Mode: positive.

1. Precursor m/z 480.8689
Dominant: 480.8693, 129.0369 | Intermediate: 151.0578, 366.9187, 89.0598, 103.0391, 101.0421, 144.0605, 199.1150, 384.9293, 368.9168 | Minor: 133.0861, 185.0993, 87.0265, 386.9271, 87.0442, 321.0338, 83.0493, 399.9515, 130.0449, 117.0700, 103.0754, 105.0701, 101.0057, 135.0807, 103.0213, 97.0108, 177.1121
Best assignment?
By mass alone: 133.0861 C6H13O3+, 117.0700 C9H9+, 103.0754 C5H11O2+, 103.0391 C4H7O3+, 89.0598 C4H9O2+, 87.0442 C4H7O2+, 83.0493 C5H7O+. No formula scored well. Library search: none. Eluted at 384 s.

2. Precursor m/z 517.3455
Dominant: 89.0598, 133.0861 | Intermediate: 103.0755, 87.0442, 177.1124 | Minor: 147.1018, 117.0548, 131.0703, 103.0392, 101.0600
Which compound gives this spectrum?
By mass alone: 147.1018 C7H15O3+, 133.0861 C6H13O3+, 131.0703 C6H11O3+, 117.0548 C5H9O3+, 103.0755 C5H11O2+, 103.0392 C4H7O3+, 89.0598 C4H9O2+, 87.0442 C4H7O2+. No formula scored well. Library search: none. Eluted at 385 s.

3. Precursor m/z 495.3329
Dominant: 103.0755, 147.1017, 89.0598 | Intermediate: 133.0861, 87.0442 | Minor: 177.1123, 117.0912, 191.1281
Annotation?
By mass alone: 147.1017 C7H15O3+, 133.0861 C6H13O3+, 117.0912 C6H13O2+, 103.0755 C5H11O2+, 89.0598 C4H9O2+, 87.0442 C4H7O2+. Tentative formulas, best first: C28H47O7+ (95% of fragment height). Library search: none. Eluted at 394 s.

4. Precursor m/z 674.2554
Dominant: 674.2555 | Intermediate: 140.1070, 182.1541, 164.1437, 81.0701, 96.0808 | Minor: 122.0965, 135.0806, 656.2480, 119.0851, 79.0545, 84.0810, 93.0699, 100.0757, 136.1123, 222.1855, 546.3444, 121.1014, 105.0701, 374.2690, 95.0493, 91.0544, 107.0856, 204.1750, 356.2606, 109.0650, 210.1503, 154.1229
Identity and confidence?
By mass alone: 164.1437 C11H18N+, 154.1229 C9H16NO+, 140.1070 C8H14NO+, 136.1123 C9H14N+, 135.0806 C9H11O+, 122.0965 C8H12N+, 121.1014 C9H13+, 109.0650 C7H9O+, 107.0856 C8H11+, 105.0701 C8H9+, 100.0757 C5H10NO+, 96.0808 C6H10N+, 95.0493 C6H7O+, 93.0699 C7H9+, 91.0544 C7H7+, 84.0810 C5H10N+, 81.0701 C6H9+, 79.0545 C6H7+. Tentative formulas, best first: C32H40N3O13+ (88% of fragment height). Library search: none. Eluted at 408 s.

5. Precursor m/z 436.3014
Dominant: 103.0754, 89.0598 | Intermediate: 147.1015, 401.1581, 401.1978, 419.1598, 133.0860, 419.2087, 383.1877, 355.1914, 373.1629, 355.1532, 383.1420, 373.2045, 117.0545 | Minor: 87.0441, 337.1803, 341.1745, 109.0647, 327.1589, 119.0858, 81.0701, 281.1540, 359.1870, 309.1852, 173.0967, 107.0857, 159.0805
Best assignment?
By mass alone: 147.1015 C7H15O3+, 133.0860 C6H13O3+, 119.0858 C9H11+, 117.0545 C5H9O3+, 109.0647 C7H9O+, 107.0857 C8H11+, 103.0754 C5H11O2+, 89.0598 C4H9O2+, 87.0441 C4H7O2+, 81.0701 C6H9+. No formula scored well. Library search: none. Eluted at 409 s.

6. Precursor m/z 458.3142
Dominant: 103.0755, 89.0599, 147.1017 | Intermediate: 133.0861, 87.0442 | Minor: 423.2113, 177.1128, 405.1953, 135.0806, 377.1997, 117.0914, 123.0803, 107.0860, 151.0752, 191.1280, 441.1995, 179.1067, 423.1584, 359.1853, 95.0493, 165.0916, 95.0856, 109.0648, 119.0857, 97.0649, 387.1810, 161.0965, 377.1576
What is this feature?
By mass alone: 147.1017 C7H15O3+, 135.0806 C9H11O+, 133.0861 C6H13O3+, 123.0803 C8H11O+, 117.0914 C6H13O2+, 107.0860 C8H11+, 103.0755 C5H11O2+, 89.0599 C4H9O2+, 87.0442 C4H7O2+. No formula scored well. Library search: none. Eluted at 410 s.

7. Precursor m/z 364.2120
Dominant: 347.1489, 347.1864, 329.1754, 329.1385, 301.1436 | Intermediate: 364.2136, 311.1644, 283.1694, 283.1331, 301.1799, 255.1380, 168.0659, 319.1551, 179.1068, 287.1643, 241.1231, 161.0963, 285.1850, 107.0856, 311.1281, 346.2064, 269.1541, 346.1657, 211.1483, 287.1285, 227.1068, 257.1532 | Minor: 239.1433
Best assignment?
Composition C20H30NO5+; not identified further. Confidence 1.00. Eluted at 413 s.
Assigned peaks: m/z 107.0856 C8H11+; m/z 161.0963 C11H13O+; m/z 168.0659 C8H10NO3+; m/z 179.1068 C11H15O2+; m/z 211.1483 C16H19+; m/z 239.1433 C17H19O+; m/z 255.1380 C17H19O2+; m/z 257.1532 C17H21O2+; m/z 269.1541 C18H21O2+; m/z 283.1331 C18H19O3+; m/z 283.1694 C19H23O2+; m/z 285.1850 C19H25O2+; m/z 287.1285 C17H19O4+; m/z 287.1643 C18H23O3+; m/z 301.1436 C18H21O4+; m/z 301.1799 C19H25O3+; m/z 311.1644 C20H23O3+; m/z 319.1551 C18H23O5+; m/z 329.1754 C20H25O4+; m/z 347.1864 C20H27O5+; m/z 364.2136 C20H30NO5+ precursor

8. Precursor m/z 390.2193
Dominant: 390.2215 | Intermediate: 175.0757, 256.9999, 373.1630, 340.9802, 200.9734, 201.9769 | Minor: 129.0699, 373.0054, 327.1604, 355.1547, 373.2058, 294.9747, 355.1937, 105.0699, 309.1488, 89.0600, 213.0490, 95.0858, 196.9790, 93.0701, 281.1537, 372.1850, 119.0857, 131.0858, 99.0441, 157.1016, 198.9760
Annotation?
By mass alone: 157.1016 C12H13+, 131.0858 C10H11+, 129.0699 C10H9+, 119.0857 C9H11+, 105.0699 C8H9+, 99.0441 C5H7O2+, 95.0858 C7H11+, 93.0701 C7H9+, 89.0600 C4H9O2+. No formula scored well. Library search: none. Eluted at 426 s.

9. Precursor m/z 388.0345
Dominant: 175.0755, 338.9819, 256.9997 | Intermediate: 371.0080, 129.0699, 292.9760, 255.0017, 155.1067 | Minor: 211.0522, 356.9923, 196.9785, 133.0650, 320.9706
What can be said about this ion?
Neutral losses: NH3 to 371.0080. By mass alone: 155.1067 C9H15O2+, 129.0699 C10H9+. No formula scored well. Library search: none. Eluted at 428 s.

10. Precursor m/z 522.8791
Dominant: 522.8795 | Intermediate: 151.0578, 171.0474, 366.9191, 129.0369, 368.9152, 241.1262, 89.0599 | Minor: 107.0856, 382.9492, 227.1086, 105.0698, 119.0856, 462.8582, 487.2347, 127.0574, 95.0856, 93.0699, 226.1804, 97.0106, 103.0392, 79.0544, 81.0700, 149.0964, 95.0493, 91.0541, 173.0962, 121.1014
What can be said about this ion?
Neutral losses: C2H4O2 to 462.8582. By mass alone: 149.0964 C10H13O+, 121.1014 C9H13+, 119.0856 C9H11+, 107.0856 C8H11+, 105.0698 C8H9+, 103.0392 C4H7O3+, 95.0856 C7H11+, 95.0493 C6H7O+, 93.0699 C7H9+, 91.0541 C7H7+, 89.0599 C4H9O2+, 81.0700 C6H9+, 79.0544 C6H7+. No formula scored well. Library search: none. Eluted at 433 s.

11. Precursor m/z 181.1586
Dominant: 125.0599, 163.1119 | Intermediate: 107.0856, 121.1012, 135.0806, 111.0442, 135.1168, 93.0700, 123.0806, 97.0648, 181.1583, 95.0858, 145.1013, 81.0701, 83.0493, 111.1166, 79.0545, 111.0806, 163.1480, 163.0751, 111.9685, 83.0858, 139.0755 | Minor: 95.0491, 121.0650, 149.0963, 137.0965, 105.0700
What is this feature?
Composition C12H21O+; not identified further. Confidence 1.00. Eluted at 433 s.
Assigned peaks: m/z 79.0545 C6H7+; m/z 81.0701 C6H9+; m/z 83.0493 C5H7O+; m/z 83.0858 C6H11+; m/z 93.0700 C7H9+; m/z 95.0491 C6H7O+; m/z 95.0858 C7H11+; m/z 97.0648 C6H9O+; m/z 107.0856 C8H11+; m/z 111.0806 C7H11O+; m/z 111.1166 C8H15+; m/z 121.1012 C9H13+; m/z 123.0806 C8H11O+; m/z 135.1168 C10H15+; m/z 137.0965 C9H13O+; m/z 163.1480 C12H19+; m/z 181.1583 C12H21O+ precursor

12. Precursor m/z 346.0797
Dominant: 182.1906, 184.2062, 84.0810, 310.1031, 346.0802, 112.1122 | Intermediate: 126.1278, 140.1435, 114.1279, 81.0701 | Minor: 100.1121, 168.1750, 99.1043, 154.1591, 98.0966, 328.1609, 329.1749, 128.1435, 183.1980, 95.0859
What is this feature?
Neutral losses: HCl to 310.1031. By mass alone: 140.1435 C9H18N+, 128.1435 C8H18N+, 126.1278 C8H16N+, 114.1279 C7H16N+, 112.1122 C7H14N+, 100.1121 C6H14N+, 98.0966 C6H12N+, 84.0810 C5H10N+, 81.0701 C6H9+. No formula scored well. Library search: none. Eluted at 438 s.

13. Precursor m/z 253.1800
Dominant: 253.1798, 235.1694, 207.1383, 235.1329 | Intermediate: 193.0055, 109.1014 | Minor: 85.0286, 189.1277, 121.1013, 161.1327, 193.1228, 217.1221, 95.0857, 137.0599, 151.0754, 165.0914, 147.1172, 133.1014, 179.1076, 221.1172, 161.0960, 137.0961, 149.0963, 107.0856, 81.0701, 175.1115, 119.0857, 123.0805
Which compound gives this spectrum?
C15H25O3+; most likely C15H24O3 as [M+H]+. No structure assigned. Confidence 0.83. Eluted at 442 s.
Assigned peaks: m/z 81.0701 C6H9+; m/z 85.0286 C4H5O2+; m/z 95.0857 C7H11+; m/z 107.0856 C8H11+; m/z 109.1014 C8H13+; m/z 119.0857 C9H11+; m/z 121.1013 C9H13+; m/z 123.0805 C8H11O+; m/z 133.1014 C10H13+; m/z 137.0599 C8H9O2+; m/z 137.0961 C9H13O+; m/z 147.1172 C11H15+; m/z 149.0963 C10H13O+; m/z 151.0754 C9H11O2+; m/z 161.1327 C12H17+; m/z 165.0914 C10H13O2+; m/z 175.1115 C12H15O+; m/z 179.1076 C11H15O2+; m/z 189.1277 C13H17O+; m/z 193.1228 C12H17O2+; m/z 207.1383 C13H19O2+; m/z 235.1694 C15H23O2+; m/z 253.1798 C15H25O3+ precursor

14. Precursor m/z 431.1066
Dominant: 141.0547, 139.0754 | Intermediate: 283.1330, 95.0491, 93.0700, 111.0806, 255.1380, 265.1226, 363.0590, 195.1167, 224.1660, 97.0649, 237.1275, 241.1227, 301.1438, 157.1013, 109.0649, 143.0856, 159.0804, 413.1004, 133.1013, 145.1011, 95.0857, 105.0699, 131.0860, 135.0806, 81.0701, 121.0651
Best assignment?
By mass alone: 157.1013 C12H13+, 145.1011 C11H13+, 143.0856 C11H11+, 141.0547 C7H9O3+, 139.0754 C8H11O2+, 135.0806 C9H11O+, 133.1013 C10H13+, 131.0860 C10H11+, 121.0651 C8H9O+, 111.0806 C7H11O+, 109.0649 C7H9O+, 105.0699 C8H9+, 97.0649 C6H9O+, 95.0857 C7H11+, 95.0491 C6H7O+, 93.0700 C7H9+, 81.0701 C6H9+. No formula scored well. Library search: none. Eluted at 458 s.

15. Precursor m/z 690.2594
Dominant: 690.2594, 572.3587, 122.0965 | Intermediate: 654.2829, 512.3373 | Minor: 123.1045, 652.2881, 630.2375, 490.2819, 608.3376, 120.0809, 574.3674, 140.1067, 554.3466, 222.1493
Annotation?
Neutral losses: HCl to 654.2829. By mass alone: 140.1067 C8H14NO+, 122.0965 C8H12N+, 120.0809 C8H10N+. No formula scored well. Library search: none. Eluted at 470 s.

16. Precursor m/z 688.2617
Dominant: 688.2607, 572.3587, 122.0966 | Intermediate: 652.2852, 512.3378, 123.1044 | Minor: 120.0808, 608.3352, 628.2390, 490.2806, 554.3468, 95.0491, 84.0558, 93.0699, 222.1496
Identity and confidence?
Neutral losses: HCl to 652.2852. By mass alone: 122.0966 C8H12N+, 120.0808 C8H10N+. No formula scored well. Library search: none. Eluted at 470 s.

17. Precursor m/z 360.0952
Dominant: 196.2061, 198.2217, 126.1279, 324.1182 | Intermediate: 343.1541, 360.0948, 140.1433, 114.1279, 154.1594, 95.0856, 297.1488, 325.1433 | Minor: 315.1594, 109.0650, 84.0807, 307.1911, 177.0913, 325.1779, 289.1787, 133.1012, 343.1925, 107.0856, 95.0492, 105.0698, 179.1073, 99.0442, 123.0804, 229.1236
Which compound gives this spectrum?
Neutral losses: HCl to 324.1182. By mass alone: 154.1594 C10H20N+, 140.1433 C9H18N+, 133.1012 C10H13+, 126.1279 C8H16N+, 123.0804 C8H11O+, 114.1279 C7H16N+, 109.0650 C7H9O+, 107.0856 C8H11+, 105.0698 C8H9+, 99.0442 C5H7O2+, 95.0856 C7H11+, 95.0492 C6H7O+, 84.0807 C5H10N+. No formula scored well. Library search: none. Eluted at 480 s.

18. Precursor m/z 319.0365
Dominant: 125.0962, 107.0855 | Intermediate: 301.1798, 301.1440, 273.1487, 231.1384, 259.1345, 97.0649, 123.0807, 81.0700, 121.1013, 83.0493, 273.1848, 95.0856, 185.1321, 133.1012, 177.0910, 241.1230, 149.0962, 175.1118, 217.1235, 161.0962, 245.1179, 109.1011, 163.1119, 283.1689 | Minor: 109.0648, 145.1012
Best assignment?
By mass alone: 109.1011 C8H13+, 109.0648 C7H9O+, 107.0855 C8H11+, 97.0649 C6H9O+, 95.0856 C7H11+, 83.0493 C5H7O+, 81.0700 C6H9+. No formula scored well. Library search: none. Eluted at 482 s.

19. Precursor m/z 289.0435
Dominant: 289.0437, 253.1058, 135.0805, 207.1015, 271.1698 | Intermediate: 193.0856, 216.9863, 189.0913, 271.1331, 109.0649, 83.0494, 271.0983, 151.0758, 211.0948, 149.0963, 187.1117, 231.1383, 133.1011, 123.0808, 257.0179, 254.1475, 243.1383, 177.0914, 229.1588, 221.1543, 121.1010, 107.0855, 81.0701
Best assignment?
Neutral losses: CH4O to 257.0179. By mass alone: 109.0649 C7H9O+, 83.0494 C5H7O+, 81.0701 C6H9+. No formula scored well. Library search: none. Eluted at 483 s.

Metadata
Source given for the study: Ocean Environmental Samples
Acquired on: Q Exactive
Method: Q Exactive LC-MS
Data set: 220420 PlumesBlooms EnvMetabOrbi
